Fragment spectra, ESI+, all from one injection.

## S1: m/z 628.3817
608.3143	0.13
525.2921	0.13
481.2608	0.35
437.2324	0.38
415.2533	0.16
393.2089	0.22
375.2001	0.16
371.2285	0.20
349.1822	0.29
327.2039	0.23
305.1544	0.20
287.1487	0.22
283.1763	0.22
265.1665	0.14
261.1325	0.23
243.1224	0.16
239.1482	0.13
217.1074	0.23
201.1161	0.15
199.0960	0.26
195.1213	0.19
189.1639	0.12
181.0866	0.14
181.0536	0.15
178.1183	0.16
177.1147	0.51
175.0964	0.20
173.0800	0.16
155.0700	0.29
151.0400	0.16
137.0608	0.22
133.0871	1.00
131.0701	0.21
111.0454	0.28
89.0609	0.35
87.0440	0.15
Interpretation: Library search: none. No formula scored well. Small ions: 137.0608 C8H9O2+, 87.0440 C4H7O2+. Eluted at 203 s.

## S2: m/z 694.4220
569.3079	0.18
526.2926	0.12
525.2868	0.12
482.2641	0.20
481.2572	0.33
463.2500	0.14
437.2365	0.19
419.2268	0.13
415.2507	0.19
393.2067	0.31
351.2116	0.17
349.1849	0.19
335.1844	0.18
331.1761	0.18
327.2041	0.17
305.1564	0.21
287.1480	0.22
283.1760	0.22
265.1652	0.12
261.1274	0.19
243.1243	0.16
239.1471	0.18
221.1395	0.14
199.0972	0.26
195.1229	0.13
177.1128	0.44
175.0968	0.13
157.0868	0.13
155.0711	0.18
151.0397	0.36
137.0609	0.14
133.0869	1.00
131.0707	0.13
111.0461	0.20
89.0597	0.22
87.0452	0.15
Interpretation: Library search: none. No formula scored well. Small ions: 157.0868 C8H13O3+, 155.0711 C8H11O3+, 133.0869 C6H13O3+, 131.0707 C6H11O3+, 89.0597 C4H9O2+. Commonly read as 133.0869 (polyethylene glycol unit), 89.0597 (polyethylene glycol unit), though other structures fit. Eluted at 209 s.

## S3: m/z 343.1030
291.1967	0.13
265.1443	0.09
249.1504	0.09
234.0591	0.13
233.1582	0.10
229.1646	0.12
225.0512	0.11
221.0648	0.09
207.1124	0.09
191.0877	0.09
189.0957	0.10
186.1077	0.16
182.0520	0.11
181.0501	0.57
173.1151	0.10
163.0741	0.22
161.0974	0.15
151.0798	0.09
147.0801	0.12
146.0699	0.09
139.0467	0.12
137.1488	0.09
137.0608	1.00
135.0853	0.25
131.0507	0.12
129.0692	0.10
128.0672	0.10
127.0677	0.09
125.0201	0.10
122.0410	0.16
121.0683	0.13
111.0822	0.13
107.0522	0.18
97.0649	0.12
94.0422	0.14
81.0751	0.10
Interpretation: Tentative composition C15H19O9+. The call may need more than this one scan. Eluted at 195 s.

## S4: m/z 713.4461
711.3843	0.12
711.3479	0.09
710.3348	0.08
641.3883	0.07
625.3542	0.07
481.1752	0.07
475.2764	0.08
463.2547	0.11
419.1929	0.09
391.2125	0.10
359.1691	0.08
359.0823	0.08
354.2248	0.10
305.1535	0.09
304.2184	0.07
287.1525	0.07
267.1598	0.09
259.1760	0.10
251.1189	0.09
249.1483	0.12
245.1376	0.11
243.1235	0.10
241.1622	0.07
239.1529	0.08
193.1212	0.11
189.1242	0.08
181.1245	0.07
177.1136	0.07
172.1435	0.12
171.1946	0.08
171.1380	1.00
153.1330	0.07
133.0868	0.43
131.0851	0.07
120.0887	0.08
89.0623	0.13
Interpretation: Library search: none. No formula scored well. Small ions: 133.0868 C6H13O3+, 131.0851 C10H11+. Commonly read as 133.0868 (polyethylene glycol unit), though other structures fit. Eluted at 292 s.

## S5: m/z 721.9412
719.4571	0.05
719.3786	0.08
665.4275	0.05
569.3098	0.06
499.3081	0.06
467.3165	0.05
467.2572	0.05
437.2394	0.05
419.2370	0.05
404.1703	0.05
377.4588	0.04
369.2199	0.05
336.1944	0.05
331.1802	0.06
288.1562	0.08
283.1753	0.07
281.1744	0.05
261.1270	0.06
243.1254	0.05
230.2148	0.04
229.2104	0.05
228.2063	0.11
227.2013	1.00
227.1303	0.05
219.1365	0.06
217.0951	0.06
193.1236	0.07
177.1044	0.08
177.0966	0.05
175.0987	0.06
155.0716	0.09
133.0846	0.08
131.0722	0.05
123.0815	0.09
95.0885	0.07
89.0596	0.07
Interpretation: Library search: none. No formula scored well. Small ions: 123.0815 C8H11O+, 89.0596 C4H9O2+. Eluted at 351 s.

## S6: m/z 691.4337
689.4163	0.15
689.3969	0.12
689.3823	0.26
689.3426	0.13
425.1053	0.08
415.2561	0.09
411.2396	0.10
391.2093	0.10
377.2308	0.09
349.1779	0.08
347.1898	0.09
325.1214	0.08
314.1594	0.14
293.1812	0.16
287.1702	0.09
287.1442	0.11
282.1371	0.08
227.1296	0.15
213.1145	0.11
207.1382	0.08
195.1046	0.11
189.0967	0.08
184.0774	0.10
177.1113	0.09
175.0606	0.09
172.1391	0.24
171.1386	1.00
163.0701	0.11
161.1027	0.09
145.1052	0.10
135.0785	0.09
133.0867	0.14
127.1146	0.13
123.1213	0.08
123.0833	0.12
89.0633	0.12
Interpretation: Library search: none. No formula scored well. Small ions: 171.1386 C10H19O2+, 133.0867 C6H13O3+. Eluted at 291 s.

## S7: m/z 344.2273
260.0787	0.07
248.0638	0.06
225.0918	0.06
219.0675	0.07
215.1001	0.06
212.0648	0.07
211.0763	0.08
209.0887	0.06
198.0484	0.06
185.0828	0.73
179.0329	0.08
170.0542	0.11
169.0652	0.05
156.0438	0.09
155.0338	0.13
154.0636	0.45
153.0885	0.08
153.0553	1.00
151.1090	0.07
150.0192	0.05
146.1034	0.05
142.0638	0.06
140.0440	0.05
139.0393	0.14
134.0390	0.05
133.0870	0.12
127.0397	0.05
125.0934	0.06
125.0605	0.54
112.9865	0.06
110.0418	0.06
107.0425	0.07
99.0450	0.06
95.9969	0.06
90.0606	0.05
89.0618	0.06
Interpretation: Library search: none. No formula scored well. Small ions: 139.0393 C7H7O3+, 133.0870 C6H13O3+, 127.0397 C6H7O3+, 125.0605 C7H9O2+, 99.0450 C5H7O2+. Eluted at 135 s.

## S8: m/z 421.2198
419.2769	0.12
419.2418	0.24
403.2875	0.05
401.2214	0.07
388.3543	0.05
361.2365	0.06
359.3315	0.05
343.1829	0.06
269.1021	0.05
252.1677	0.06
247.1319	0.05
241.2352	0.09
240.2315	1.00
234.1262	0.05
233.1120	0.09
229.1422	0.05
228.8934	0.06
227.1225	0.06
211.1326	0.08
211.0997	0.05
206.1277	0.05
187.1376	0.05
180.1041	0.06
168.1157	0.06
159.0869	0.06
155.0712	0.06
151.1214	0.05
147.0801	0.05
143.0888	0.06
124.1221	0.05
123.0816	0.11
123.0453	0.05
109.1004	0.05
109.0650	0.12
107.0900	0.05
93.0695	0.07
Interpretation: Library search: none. No formula scored well. Small ions: 155.0712 C8H11O3+, 93.0695 C7H9+. Eluted at 275 s.

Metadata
Organism or sample type: Homo sapiens
Instrument: maXis
Preparation in this study: Skin sampled with 50% ethanol-soaked cotton swabs, extracted with 100% methanol, internal standards sulfamethizole and sulfachloropyridazine; reverse-phase C18 LC-MS, ESI positive, maXis Impact HD.
Material: face skin swab
Side: Right
Clinical group: transplant recipients, chronic illness
Treatment: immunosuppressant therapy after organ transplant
Extract: methanol 100%
Method: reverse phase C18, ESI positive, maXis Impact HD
Time: lab visit
Data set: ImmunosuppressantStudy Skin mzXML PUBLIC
